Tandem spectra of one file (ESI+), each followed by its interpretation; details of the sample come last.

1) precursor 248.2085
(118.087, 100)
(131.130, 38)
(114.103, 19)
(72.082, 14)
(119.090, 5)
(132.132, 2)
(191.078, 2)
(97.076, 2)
Ranked ion formulas (unconfirmed): C10H26N5O2+ (score 0.63, explains 72%). Top candidate: [M+H]+ of C10H25N5O2. Assuming C10H26N5O2+: fragments: 131.130 C5H15N4+, 118.087 C5H12NO2+, 114.103 C5H12N3+, 72.082 C4H10N+. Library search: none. Eluted at 0.2 min.

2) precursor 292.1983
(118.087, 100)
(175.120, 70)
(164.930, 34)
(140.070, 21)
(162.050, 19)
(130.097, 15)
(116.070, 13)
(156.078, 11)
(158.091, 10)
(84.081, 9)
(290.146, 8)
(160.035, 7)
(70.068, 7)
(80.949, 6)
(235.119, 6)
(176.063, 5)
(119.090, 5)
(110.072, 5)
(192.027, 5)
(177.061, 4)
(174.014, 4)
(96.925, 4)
By mass alone: 118.087 C5H12NO2+, 116.070 C5H10NO2+, 84.081 C5H10N+. No confident formula. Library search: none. Eluted at 0.2 min.

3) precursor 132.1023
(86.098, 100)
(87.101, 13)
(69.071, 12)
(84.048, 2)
Tentatively Isoleucine, CCC(C)C(N)C(=O)O or a related isomer (C6H13NO2, [M+H]+). Likely class: Carboxylic acids and derivatives. This scan alone may not settle the call. Confidence 0.68. Eluted at 0.4 min.
Chance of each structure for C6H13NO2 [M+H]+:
  Isoleucine, CCC(C)C(N)C(=O)O, p=0.68
  something else, p=0.32
Annotated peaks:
  86.098 C5H12N+ (CH2O2 lost)

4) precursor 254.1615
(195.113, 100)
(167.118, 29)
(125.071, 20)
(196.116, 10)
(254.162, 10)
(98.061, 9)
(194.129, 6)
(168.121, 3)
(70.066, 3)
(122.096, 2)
Tentatively Verpacamide A, NC(N)=NCCCC1NC(=O)C2CCCN2C1=O or a related isomer (C11H19N5O2, [M+H]+). Confidence 0.68. Eluted at 0.4 min.
Chance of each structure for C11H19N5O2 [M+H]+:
  Verpacamide A, NC(N)=NCCCC1NC(=O)C2CCCN2C1=O, p=0.68
  something else, p=0.32
Annotated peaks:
  98.061 C5H8NO+ (C6H12N4O lost)
  125.071 C6H9N2O+ (C5H11N3O lost)
  167.118 C9H15N2O+ (C2H5N3O lost)
  194.129 C10H16N3O+ (CH4N2O lost)
  195.113 C10H15N2O2+ (CH5N3 lost)
  254.162 precursor

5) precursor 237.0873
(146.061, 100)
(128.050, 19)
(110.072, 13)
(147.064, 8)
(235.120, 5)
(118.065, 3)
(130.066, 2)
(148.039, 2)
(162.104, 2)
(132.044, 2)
Ion C11H13N2O4+, likely [M+H]+ of C11H12N2O4; structure open. Confidence 0.73. Eluted at 0.4 min.
Chance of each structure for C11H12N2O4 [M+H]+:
  3-(3-hydroxy-2-oxo-2,3-dihydro-1H-indol-3-yl)-alanine, NC(CC1(O)C(=O)Nc2ccccc21)C(=O)O, p=0.22
  Formylkynurenine, NC(CC(=O)c1ccccc1NC=O)C(=O)O, p=0.11
  something else, p=0.67
Annotated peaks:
  128.050 C9H6N+ (C2H7NO4 lost)
  146.061 C9H8NO+ (C2H5NO3 lost)

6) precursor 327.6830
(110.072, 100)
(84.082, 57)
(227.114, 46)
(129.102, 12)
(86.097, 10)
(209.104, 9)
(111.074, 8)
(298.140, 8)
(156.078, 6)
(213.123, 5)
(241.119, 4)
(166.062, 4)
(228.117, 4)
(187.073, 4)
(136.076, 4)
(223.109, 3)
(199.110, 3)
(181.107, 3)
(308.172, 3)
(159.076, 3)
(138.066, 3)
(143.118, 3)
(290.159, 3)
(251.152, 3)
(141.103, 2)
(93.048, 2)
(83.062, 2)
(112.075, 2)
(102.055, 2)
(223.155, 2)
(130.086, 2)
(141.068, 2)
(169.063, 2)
By mass alone: 110.072 C5H8N3+. Often a marker: 110.072 (histidine immonium); isomers are possible. No confident formula. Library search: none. Eluted at 0.5 min.

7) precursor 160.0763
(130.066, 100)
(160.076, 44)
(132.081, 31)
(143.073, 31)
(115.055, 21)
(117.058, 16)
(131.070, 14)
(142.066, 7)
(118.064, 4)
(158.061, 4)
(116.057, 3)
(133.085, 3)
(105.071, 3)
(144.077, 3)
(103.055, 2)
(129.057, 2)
[M+H]+ of C10H9NO; best candidate, uncertain: quinolin-4-ylmethanol, OCc1ccnc2ccccc12. Likely class: Quinolines and derivatives. Confidence 0.60. Eluted at 0.5 min.
Chance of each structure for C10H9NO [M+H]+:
  quinolin-4-ylmethanol, OCc1ccnc2ccccc12, p=0.60
  something else, p=0.40
Annotated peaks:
  115.055 C9H7+ (CH3NO lost)
  117.058 C8H7N+•
  130.066 C9H8N+ (CH2O lost)
  132.081 C9H10N+ (CO lost)
  142.066 C10H8N+ (H2O lost)
  143.073 C10H9N+•
  160.076 precursor

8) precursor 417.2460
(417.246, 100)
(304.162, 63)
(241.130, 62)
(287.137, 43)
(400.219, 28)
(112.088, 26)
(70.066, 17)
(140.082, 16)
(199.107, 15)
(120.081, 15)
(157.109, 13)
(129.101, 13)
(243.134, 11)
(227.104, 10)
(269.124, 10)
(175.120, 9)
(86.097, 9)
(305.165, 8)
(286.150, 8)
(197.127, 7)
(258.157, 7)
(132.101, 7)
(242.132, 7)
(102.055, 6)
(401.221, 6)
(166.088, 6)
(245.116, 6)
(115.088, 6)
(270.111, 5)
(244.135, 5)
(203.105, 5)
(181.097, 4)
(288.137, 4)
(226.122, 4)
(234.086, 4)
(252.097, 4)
Tentatively Arg-Glu-Ile, CCC(C)C(NC(=O)C(CCC(=O)O)NC(=O)C(N)CCCN=C(N)N)C(=O)O or a related isomer (C17H32N6O6, [M+H]+). Likely class: Polypeptides. Confidence 0.51. Eluted at 0.5 min.
Chance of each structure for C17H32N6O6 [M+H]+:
  Arg-Glu-Ile, CCC(C)C(NC(=O)C(CCC(=O)O)NC(=O)C(N)CCCN=C(N)N)C(=O)O, p=0.16
  Arg-Glu-Leu, CC(C)CC(NC(=O)C(CCC(=O)O)NC(=O)C(N)CCCN=C(N)N)C(=O)O, p=0.10
  something else, p=0.74
Annotated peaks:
  70.066 C4H8N+
  86.097 C5H12N+
  102.055 C4H8NO2+
  112.088 C5H10N3+
  120.081 C8H10N+
  140.082 C6H10N3O+
  157.109 C6H13N4O+
  175.120 C6H15N4O2+
  181.097 C9H13N2O2+
  197.127 C8H15N5O+•
  199.107 C7H13N5O2+•
  203.105 C9H11N6+
  227.104 C11H11N6+ (C6H22O6 lost)
  241.130 C10H17N4O3+ (C7H16N2O3 lost)
  258.157 C10H20N5O3+ (C7H13NO3 lost)
  287.137 C11H19N4O5+ (C6H14N2O lost)
  304.162 C11H22N5O5+ (C6H11NO lost)
  417.246 precursor

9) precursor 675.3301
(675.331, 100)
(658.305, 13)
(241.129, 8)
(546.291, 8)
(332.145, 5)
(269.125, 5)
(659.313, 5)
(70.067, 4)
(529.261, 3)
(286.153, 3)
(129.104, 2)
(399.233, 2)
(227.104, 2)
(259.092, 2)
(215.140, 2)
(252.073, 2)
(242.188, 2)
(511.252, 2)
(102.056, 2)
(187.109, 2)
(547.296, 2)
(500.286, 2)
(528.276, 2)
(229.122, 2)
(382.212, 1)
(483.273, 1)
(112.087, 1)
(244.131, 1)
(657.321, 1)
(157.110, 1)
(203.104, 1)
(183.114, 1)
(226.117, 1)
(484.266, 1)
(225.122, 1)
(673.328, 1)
Ion C27H47N8O12+, likely [M+H]+ of C27H46N8O12; structure open. This scan alone may not settle the call. Confidence 0.80. Eluted at 0.8 min.
Chance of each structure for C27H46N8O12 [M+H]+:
  CC(C)CC(NC(=O)C(CCC(=O)O)NC(=O)C(N)CCCN=C(N)N)C(=O)NC(CCC(=O)O)C(=O)NC(CCC(=O)O)C(=O)O, p=0.12
  CCC(C)C(NC(=O)C(CCC(=O)O)NC(=O)C(N)CCCNC(=N)N)C(=O)NC(CCC(=O)O)C(=O)NC(CCC(=O)O)C(=O)O (in silico), p=0.03
  something else, p=0.85
Annotated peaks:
  102.056 C4H8NO2+
  112.087 C5H10N3+
  157.110 C6H13N4O+
  183.114 C9H15N2O2+
  187.109 C8H15N2O3+
  215.140 C10H19N2O3+
  229.122 C13H15N3O+•
  241.129 C9H21O7+
  242.188 C12H24N3O2+
  244.131 C11H14N7+
  286.153 C13H22N2O5+•
  382.212 C19H30N2O6+•
  399.233 C12H31N8O7+
  484.266 C23H38N3O8+ (C4H9N5O4 lost)
  546.291 C22H40N7O9+ (C5H7NO3 lost)
  657.321 C27H45N8O11+ (H2O lost)
  658.305 C27H44N7O12+ (NH3 lost)
  659.313 C27H45N7O12+•

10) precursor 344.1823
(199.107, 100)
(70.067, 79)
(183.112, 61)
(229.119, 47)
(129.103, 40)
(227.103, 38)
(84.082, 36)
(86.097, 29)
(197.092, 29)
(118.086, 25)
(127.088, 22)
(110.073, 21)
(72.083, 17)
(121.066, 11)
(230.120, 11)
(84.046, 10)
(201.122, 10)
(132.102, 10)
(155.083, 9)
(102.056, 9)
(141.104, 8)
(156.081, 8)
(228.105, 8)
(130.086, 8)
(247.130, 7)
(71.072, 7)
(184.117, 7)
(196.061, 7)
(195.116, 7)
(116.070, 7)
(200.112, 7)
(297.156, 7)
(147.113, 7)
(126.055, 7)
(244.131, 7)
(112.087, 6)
Composition C15H26N3O6+; not identified further. This scan alone may not settle the call. Eluted at 1.0 min.

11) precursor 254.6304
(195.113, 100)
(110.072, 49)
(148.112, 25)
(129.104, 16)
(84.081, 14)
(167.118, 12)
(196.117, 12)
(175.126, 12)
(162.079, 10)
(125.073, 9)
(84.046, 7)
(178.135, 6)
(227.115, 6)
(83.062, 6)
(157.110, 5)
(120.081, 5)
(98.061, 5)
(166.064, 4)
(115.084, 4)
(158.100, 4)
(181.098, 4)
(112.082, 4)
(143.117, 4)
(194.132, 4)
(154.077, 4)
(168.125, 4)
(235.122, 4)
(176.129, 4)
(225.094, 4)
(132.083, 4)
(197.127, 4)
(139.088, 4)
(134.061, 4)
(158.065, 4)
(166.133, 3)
No confident formula. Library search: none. Eluted at 1.0 min.

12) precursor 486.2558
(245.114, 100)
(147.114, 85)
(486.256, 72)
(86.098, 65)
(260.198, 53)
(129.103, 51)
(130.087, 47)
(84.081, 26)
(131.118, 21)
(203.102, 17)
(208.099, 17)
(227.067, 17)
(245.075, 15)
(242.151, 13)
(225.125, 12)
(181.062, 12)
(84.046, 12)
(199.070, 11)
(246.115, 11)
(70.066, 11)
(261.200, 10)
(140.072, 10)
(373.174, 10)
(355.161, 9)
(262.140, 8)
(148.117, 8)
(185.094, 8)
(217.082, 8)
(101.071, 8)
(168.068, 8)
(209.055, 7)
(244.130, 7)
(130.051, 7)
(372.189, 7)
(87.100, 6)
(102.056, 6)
Best ion formula, uncertain: C21H36N5O8+. Confidence 0.78. Eluted at 1.0 min.
Annotated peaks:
  84.046 C4H6NO+
  84.081 C5H10N+
  86.098 C5H12N+
  101.071 C4H9N2O+
  102.056 C4H8NO2+
  129.103 C6H13N2O+
  130.051 C5H8NO3+
  130.087 C6H12NO2+
  131.118 C6H15N2O+
  147.114 C6H15N2O2+
  181.062 C8H9N2O3+
  227.067 C9H11N2O5+
  242.151 C11H20N3O3+
  244.130 C10H18N3O4+
  245.075 C7H11N5O5+•
  245.114 C10H17N2O5+
  260.198 C12H26N3O3+
  262.140 C10H20N3O5+
  372.189 C15H26N5O6+ (C6H10O2 lost)
  373.174 C15H25N4O7+ (C6H11NO lost)
  486.256 precursor

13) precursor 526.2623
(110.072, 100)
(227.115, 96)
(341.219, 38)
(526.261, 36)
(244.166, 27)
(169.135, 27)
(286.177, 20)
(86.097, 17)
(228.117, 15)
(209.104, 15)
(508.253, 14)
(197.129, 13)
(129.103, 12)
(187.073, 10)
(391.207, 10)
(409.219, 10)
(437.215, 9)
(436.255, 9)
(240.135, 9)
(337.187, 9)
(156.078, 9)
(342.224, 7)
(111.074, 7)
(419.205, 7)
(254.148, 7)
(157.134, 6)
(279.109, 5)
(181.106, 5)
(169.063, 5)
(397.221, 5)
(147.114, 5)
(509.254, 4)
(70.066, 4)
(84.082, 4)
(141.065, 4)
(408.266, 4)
Tentatively CC(C)CC(NC(=O)CNC(=O)C(N)CCC(=O)O)C(=O)NC(Cc1cnc[nH]1)C(=O)NC(C)C(=O)O or a related isomer (C22H35N7O8, [M+H]+). Likely class: Polypeptides. Confidence 0.52. Eluted at 1.0 min.
Chance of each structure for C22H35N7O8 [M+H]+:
  CC(C)CC(NC(=O)CNC(=O)C(N)CCC(=O)O)C(=O)NC(Cc1cnc[nH]1)C(=O)NC(C)C(=O)O, p=0.24
  CCC(C)C(NC(=O)CNC(=O)C(N)CCC(=O)O)C(=O)NC(Cc1cnc[nH]1)C(=O)NC(C)C(=O)O (in silico), p=0.03
  something else, p=0.73
Annotated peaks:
  70.066 C4H8N+
  84.082 C5H10N+
  86.097 C5H12N+
  110.072 C5H8N3+
  129.103 C6H13N2O+
  157.134 C8H17N2O+
  169.135 C9H17N2O+
  187.073 C8H7N6+
  197.129 C10H17N2O2+
  209.104 C9H13N4O2+
  227.115 C9H15N4O3+
  240.135 C11H18N3O3+
  244.166 C11H22N3O3+
  286.177 C13H24N3O4+
  397.221 C17H29N6O5+ (C5H7NO3 lost)
  409.219 C18H29N6O5+ (C4H7NO3 lost)
  419.205 C19H27N6O5+ (C3H9NO3 lost)
  436.255 C21H34N5O5+ (CH2N2O3 lost)
  437.215 C19H29N6O6+ (C3H7NO2 lost)
  508.253 C22H34N7O7+ (H2O lost)
  526.261 precursor

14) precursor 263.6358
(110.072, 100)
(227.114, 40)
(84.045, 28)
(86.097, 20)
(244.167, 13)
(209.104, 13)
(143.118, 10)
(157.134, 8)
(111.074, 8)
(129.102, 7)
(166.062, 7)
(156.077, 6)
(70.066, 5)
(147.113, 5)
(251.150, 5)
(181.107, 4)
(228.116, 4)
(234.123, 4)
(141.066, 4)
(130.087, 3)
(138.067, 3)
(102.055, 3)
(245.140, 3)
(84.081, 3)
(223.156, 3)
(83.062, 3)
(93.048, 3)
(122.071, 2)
No confident formula. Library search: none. Eluted at 1.0 min.

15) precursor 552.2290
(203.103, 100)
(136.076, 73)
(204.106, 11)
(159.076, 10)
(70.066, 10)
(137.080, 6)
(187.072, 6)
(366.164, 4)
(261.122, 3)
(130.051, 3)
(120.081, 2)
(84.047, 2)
Tentatively CC(NC(=O)C(N)CC(=O)O)C(=O)NC(Cc1ccc(O)cc1)C(=O)N1CCCC1C(=O)NC(CO)C(=O)O or a related isomer (C24H33N5O10, [M+H]+). Likely class: Polypeptides. Confidence 0.51. Eluted at 1.1 min.
Chance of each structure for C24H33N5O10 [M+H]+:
  CC(NC(=O)C(N)CC(=O)O)C(=O)NC(Cc1ccc(O)cc1)C(=O)N1CCCC1C(=O)NC(CO)C(=O)O, p=0.24
  NCC(=O)NC(CCC(=O)O)C(=O)NC(Cc1ccc(O)cc1)C(=O)N1CCCC1C(=O)NC(CO)C(=O)O (in silico), p=0.03
  something else, p=0.73
Annotated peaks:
  70.066 C4H8N+
  136.076 C8H10NO+
  159.076 C6H11N2O3+
  187.072 C7H11N2O4+
  203.103 C8H15N2O4+
  366.164 C12H24N5O8+ (C12H10O2 lost)

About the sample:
Source: Escherichia coli
MS platform: impact HD
Extract: methanol-water (4:1)
Genotype: carries pCap05 vector with Akkermansia BGC
Strain: BL21
Study: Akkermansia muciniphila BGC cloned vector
